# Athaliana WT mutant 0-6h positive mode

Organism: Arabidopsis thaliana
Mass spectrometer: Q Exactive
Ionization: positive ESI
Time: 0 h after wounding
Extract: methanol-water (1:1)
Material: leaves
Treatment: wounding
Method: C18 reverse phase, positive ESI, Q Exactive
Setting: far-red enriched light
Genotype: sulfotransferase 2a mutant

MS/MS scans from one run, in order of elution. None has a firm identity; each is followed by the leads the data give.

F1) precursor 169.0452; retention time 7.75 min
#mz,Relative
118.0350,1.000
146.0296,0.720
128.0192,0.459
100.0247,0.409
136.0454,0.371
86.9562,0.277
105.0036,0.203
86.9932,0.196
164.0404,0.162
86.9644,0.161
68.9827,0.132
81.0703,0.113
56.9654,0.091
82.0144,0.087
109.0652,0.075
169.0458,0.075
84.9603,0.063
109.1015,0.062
Reads as magnesium adduct ion (MgC5H9N2O3+).

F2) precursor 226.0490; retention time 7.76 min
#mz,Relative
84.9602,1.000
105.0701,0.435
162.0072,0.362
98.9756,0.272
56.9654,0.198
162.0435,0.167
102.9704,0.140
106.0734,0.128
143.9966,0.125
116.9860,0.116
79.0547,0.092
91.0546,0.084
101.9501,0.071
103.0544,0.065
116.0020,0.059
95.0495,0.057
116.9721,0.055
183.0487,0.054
Reads as calcium adduct ion (CaC7H12N3O3+).

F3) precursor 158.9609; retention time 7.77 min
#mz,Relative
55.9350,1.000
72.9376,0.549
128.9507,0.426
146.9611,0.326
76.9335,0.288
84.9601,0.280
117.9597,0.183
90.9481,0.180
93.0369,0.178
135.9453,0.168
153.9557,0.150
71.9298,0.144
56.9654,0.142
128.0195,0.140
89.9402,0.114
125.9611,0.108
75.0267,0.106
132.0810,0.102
Reads as inorganic or metal-containing ion.
